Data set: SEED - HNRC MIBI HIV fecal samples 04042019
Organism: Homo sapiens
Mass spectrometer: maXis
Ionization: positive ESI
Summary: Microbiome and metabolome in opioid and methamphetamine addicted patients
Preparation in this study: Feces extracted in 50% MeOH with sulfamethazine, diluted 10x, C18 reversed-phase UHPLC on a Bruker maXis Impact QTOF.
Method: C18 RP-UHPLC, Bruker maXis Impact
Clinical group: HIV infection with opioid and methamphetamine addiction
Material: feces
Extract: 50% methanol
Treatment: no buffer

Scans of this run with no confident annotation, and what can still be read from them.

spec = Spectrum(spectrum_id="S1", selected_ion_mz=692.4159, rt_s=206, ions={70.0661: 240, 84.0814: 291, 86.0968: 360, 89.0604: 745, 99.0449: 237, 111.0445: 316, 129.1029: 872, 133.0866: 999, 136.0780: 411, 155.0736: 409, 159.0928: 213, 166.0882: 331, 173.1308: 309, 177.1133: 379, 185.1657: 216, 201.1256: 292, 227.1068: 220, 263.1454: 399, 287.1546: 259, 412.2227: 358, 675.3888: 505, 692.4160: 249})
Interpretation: Neutral losses: NH3 to 675.3888. By mass alone: 133.0866 C6H13O3+, 129.1029 C6H13N2O+, 111.0445 C6H7O2+, 99.0449 C5H7O2+, 89.0604 C4H9O2+, 86.0968 C5H12N+, 84.0814 C5H10N+. Often a marker: 133.0866 (polyethylene glycol unit), 89.0604 (polyethylene glycol unit), 86.0968 (leucine or isoleucine immonium); isomers are possible.

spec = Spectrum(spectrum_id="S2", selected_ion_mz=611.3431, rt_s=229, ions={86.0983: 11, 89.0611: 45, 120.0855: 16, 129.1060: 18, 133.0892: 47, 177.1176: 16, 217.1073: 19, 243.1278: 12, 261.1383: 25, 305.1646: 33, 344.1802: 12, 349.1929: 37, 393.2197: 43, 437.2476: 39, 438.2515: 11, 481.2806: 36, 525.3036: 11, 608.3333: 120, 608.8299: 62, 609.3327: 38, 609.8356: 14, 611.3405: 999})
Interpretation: Best ion formula, uncertain: C33H47N4O7+. This scan alone may not settle the call.

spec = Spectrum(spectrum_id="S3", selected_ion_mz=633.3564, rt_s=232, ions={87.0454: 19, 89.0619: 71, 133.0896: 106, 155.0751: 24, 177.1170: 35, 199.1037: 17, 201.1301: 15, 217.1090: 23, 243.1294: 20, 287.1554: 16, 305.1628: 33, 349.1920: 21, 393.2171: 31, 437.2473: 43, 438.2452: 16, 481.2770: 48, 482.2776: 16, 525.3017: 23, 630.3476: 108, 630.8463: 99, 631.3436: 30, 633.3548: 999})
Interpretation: No annotation.

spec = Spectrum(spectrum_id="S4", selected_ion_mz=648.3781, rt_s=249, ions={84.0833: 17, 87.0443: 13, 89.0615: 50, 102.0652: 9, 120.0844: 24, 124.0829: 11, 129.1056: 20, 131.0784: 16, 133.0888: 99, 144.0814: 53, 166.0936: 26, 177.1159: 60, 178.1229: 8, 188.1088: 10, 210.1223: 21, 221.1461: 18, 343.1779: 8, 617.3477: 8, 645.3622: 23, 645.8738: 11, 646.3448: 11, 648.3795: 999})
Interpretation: By mass alone: 144.0814 C10H10N+, 87.0443 C4H7O2+.

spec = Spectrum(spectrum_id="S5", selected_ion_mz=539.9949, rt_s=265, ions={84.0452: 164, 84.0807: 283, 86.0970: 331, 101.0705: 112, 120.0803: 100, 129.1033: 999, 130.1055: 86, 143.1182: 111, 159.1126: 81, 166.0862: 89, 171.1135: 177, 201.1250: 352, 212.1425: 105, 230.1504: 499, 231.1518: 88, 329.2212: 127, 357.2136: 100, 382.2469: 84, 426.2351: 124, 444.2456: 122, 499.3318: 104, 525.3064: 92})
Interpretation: By mass alone: 143.1182 C7H15N2O+, 120.0803 C8H10N+, 101.0705 C4H9N2O+, 86.0970 C5H12N+, 84.0807 C5H10N+, 84.0452 C4H6NO+. Often a marker: 86.0970 (leucine or isoleucine immonium), 84.0807 (lysine or pipecolate immonium), 84.0452 (glutamate or glutamine fragment); isomers are possible.

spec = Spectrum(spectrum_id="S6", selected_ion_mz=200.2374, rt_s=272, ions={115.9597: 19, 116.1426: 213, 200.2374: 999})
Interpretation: Composition C13H30N+; not identified further. This scan alone may not settle the call. (p = 0.97).
Assigned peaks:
- m/z 200.2374 C13H30N+ (precursor)
- m/z 116.1426 C7H18N+ (C6H12 lost)

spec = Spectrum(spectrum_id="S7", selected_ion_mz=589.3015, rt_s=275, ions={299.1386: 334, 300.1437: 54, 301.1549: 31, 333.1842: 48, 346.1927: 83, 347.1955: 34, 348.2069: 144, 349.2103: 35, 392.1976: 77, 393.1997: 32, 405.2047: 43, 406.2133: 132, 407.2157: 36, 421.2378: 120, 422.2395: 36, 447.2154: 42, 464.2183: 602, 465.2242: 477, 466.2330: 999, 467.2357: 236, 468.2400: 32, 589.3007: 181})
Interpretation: Ion C33H41N4O6+, likely [M+H]+ of C33H40N4O6; structure open. Class: Tetrapyrroles and derivatives. (p = 0.87).
Assigned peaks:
- m/z 589.3007 C33H41N4O6+ (precursor)
- m/z 466.2330 C26H32N3O5+
- m/z 465.2242 C26H31N3O5+•
- m/z 464.2183 C26H30N3O5+
- m/z 447.2154 C28H31O5+
- m/z 406.2133 C24H28N3O3+
- m/z 392.1976 C23H26N3O3+
- m/z 348.2069 C22H26N3O+
- m/z 333.1842 C23H25O2+
- m/z 299.1386 C17H19N2O3+
Ranked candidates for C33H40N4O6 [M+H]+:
- CC=C1C(=CC2=NC(=Cc3[nH]c(CC4NC(=O)C(CC)=C4C)c(C)c3CCC(=O)O)C(CCC(=O)O)=C2C)NC(=O)C1C (in silico) (0.13)
- none of these (0.87)

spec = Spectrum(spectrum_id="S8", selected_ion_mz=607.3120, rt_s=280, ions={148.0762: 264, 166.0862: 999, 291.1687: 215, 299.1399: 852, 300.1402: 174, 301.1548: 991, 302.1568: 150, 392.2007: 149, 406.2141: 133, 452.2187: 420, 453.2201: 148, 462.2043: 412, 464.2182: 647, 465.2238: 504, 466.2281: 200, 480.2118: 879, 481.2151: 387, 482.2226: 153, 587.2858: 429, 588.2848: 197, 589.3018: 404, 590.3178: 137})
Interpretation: Ion C33H43N4O7+, likely [M+H]+ of C33H42N4O7; structure open. Class: Tetrapyrroles and derivatives. (p = 0.87).
Assigned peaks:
- m/z 589.3018 C33H41N4O6+ (H2O lost)
- m/z 482.2226 C30H30N2O4+•
- m/z 480.2118 C26H30N3O6+
- m/z 465.2238 C26H31N3O5+•
- m/z 464.2182 C26H30N3O5+
- m/z 452.2187 C25H30N3O5+
- m/z 301.1548 C17H21N2O3+
- m/z 299.1399 C17H19N2O3+
- m/z 291.1687 C16H23N2O3+
- m/z 166.0862 C9H12NO2+
- m/z 148.0762 C9H10NO+

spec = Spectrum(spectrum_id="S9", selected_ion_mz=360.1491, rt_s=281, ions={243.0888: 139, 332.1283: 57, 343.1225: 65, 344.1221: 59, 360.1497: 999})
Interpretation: Composition C25H18N3+; not identified further. This scan alone may not settle the call.

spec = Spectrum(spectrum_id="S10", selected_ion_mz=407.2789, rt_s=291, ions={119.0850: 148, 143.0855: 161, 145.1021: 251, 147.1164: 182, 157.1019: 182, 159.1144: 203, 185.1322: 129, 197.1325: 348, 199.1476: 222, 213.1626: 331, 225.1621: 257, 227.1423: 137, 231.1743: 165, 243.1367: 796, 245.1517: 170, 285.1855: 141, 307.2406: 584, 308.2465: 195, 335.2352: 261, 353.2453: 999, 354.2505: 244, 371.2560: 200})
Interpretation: Likely 3-alpha-7-beta-12-keto, CC(CCC(=O)O)C1CCC2C3C(O)CC4CC(O)CCC4(C)C3CC(=O)C12C (C24H38O5, [M+H]+).

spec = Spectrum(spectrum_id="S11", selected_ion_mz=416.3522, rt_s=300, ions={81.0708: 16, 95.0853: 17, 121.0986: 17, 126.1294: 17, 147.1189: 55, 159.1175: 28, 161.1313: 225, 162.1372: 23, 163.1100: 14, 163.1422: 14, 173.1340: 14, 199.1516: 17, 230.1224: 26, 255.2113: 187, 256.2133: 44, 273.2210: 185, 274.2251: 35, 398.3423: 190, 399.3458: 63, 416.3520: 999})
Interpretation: Composition C27H46NO2+; not identified further. Class: Steroids and steroid derivatives. This scan alone may not settle the call. (p = 0.98).
Assigned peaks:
- m/z 416.3520 C27H46NO2+ (precursor)
- m/z 398.3423 C27H44NO+ (H2O lost)
- m/z 273.2210 C19H29O+
- m/z 255.2113 C19H27+
- m/z 159.1175 C12H15+
- m/z 95.0853 C7H11+
- m/z 81.0708 C6H9+

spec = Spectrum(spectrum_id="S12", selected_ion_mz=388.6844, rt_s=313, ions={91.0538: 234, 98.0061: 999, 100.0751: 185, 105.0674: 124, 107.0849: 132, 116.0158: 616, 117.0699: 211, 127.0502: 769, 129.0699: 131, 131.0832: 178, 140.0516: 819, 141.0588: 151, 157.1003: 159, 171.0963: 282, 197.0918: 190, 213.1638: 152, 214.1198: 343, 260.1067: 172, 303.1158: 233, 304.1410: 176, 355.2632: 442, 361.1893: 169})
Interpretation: By mass alone: 157.1003 C12H13+, 129.0699 C10H9+, 127.0502 C5H7N2O2+, 117.0699 C9H9+, 107.0849 C8H11+, 91.0538 C7H7+. Often a marker: 91.0538 (benzyl or tropylium); isomers are possible.

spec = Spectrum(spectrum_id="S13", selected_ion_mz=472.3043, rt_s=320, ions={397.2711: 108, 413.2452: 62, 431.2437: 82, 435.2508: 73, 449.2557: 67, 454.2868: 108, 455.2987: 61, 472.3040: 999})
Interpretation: [M+Na]+ of C26H43NO5; best candidate, uncertain: glycodeoxycholic acid, CC(CCC(=O)NCC(=O)O)C1CCC2C3CCC4CC(O)CCC4(C)C3CC(O)C12C.

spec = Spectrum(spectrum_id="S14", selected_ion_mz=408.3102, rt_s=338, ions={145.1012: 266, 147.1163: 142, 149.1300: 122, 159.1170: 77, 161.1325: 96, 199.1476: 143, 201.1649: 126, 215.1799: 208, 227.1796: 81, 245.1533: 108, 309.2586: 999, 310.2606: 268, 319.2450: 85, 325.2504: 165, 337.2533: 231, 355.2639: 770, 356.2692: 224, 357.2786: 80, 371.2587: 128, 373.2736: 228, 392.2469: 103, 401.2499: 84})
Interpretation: [M+NH4]+ of C24H38O4; best candidate, uncertain: 12-Ketolithocholic acid, CC(CCC(=O)O)C1CCC2C3CCC4CC(O)CCC4(C)C3CC(=O)C12C. Class: Steroids and steroid derivatives. (p = 0.55).
Assigned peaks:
- m/z 373.2736 C24H37O3+ (H2O + NH3 lost)
- m/z 355.2639 C24H35O2+ (2 H2O + NH3 lost)
- m/z 337.2533 C24H33O+ (H9NO3 lost)
- m/z 309.2586 C23H33+ (CH9NO4 lost)
- m/z 215.1799 C16H23+
- m/z 201.1649 C15H21+
- m/z 199.1476 C15H19+
- m/z 161.1325 C12H17+
- m/z 159.1170 C12H15+
- m/z 147.1163 C11H15+
- m/z 145.1012 C11H13+
Ranked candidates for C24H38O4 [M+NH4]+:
- 12-Ketolithocholic acid, CC(CCC(=O)O)C1CCC2C3CCC4CC(O)CCC4(C)C3CC(=O)C12C (0.55)
- 7beta-Hydroxy-12-oxo-5beta-cholan-24-oic Acid, CC(CCC(=O)O)C1CCC2C3C(O)CC4CCCCC4(C)C3CC(=O)C12C (0.07)
- 3a,7k-chenodeoxy-cholic-acid, CC(CCC(=O)O)C1CCC2C3C(=O)CC4CC(O)CCC4(C)C3CCC12C (0.06)
- none of these (0.32)

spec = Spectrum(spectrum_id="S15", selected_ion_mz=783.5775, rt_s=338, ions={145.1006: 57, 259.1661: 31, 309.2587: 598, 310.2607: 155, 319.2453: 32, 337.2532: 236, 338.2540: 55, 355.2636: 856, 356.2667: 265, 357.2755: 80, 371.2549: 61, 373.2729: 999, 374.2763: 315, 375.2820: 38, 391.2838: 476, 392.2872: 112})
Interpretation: Best ion formula, uncertain: C48H79O8+. The call may need more than this one scan. (p = 0.63).
Assigned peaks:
- m/z 391.2838 C24H39O4+
- m/z 373.2729 C24H37O3+
- m/z 355.2636 C24H35O2+
- m/z 337.2532 C24H33O+
- m/z 309.2587 C23H33+
- m/z 145.1006 C11H13+
Ranked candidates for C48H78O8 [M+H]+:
- CC(CCC(=O)O)C1CCC2C3C(O)CC4CC(OC(=O)CCC(C)C5CCC6C7C(O)CC8CC(O)CCC8(C)C7CC(O)C56C)CCC4(C)C3CCC12C (0.20)
- CC(CCC(=O)OC1CCC2(C)C(C1)CC(O)C1C2CC(O)C2(C)C(C(C)CCC(=O)O)CCC12)C1CCC2C3CCC4CC(O)CCC4(C)C3CC(O)C12C (0.05)
- CC(CCC(=O)OC1CCC2(C)C(C1)CC(O)C1C2CC(O)C2(C)C(C(C)CCC(=O)O)CCC12)C1CCC2C3C(O)CC4CC(O)CCC4(C)C3CCC12C (0.04)
- none of these (0.71)

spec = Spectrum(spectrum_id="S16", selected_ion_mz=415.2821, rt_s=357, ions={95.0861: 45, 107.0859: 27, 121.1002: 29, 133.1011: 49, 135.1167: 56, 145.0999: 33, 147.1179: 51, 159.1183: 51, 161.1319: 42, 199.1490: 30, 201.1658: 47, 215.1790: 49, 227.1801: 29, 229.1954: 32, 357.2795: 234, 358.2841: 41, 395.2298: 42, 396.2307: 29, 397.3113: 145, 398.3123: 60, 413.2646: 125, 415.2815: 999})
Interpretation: [M+Na]+ of C24H40O4; probably ChenoDeoxyCholic acid, CC(CCC(=O)O)C1CCC2C3C(O)CC4CC(O)CCC4(C)C3CCC12C or a near isomer. Class: Steroids and steroid derivatives. (p = 0.72).
Assigned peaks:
- m/z 415.2815 C24H40NaO4+ (precursor)
- m/z 357.2795 C24H37O2+ (H3NaO2 lost)
- m/z 229.1954 C17H25+
- m/z 227.1801 C17H23+
- m/z 215.1790 C16H23+
- m/z 199.1490 C15H19+
- m/z 161.1319 C12H17+
- m/z 135.1167 C10H15+
- m/z 133.1011 C10H13+
- m/z 107.0859 C8H11+
- m/z 95.0861 C7H11+
Ranked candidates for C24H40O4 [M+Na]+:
- Deoxycholic acid, CC(CCC(=O)O)C1CCC2C3CCC4CC(O)CCC4(C)C3CC(O)C12C (0.30)
- ChenoDeoxyCholic acid, CC(CCC(=O)O)C1CCC2C3C(O)CC4CC(O)CCC4(C)C3CCC12C (0.16)
- CC(CCC(=O)O)C1CCC2C3CCC4CC(O)CCC4(C)C3C(O)CC12C (0.06)
- Avideoxycholic acid, CC(CCC(=O)O)C1C(O)CC2C3CCC4CC(O)CCC4(C)C3CCC21C (0.03)
- none of these (0.45)

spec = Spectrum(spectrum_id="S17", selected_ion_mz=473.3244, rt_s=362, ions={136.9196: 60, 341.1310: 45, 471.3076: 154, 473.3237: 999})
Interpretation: Composition C27H46NaO5+; not identified further. This scan alone may not settle the call.

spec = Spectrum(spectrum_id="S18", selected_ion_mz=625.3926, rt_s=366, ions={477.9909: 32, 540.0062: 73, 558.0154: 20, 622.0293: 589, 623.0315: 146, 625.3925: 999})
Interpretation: Best ion formula, uncertain: C34H57O10+. The call may need more than this one scan.

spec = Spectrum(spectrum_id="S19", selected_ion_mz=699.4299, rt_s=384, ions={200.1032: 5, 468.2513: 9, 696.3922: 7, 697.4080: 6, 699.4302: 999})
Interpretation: Composition C35H64NaO12+; not identified further. This ion alone may not settle the call.

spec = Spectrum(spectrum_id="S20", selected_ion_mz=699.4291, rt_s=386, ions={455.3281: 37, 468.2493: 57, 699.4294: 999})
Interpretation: Composition C35H64NaO12+; not identified further. This ion alone may not settle the call.

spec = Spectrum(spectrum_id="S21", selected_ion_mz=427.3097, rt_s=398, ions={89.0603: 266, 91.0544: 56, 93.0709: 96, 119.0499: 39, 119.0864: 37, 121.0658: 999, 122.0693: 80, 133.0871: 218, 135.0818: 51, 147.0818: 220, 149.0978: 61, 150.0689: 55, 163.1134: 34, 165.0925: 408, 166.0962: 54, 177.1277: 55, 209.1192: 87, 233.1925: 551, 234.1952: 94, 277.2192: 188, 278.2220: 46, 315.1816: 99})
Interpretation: By mass alone: 91.0544 C7H7+, 89.0603 C4H9O2+. Often a marker: 89.0603 (polyethylene glycol unit); isomers are possible.

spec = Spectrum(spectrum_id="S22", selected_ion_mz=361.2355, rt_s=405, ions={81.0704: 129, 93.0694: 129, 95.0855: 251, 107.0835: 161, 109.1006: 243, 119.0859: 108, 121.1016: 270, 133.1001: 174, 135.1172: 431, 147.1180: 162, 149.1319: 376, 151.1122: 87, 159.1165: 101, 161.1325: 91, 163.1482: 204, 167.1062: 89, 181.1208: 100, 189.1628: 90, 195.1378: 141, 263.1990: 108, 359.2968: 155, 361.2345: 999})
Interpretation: Ion C20H34NaO4+, likely [M+Na]+ of C20H34O4; structure open. (p = 0.82).
Assigned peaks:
- m/z 361.2345 C20H34NaO4+ (precursor)
- m/z 195.1378 C12H19O2+
- m/z 189.1628 C14H21+
- m/z 181.1208 C9H18NaO2+
- m/z 167.1062 C10H15O2+
- m/z 163.1482 C12H19+
- m/z 161.1325 C12H17+
- m/z 159.1165 C12H15+
- m/z 151.1122 C10H15O+
- m/z 149.1319 C11H17+
- m/z 135.1172 C10H15+
- m/z 121.1016 C9H13+
- m/z 119.0859 C9H11+
- m/z 109.1006 C8H13+
- m/z 95.0855 C7H11+
- m/z 93.0694 C7H9+
- m/z 81.0704 C6H9+
Ranked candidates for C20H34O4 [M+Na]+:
- aphidicolin, CC1(CO)C(O)CCC2(C)C1CCC1CC3CC12CCC3(O)CO (0.13)
- Kirenol, CC1(C(O)CO)C=C2CCC3C(C)(CO)CC(O)CC3(C)C2CC1 (0.06)
- none of these (0.81)
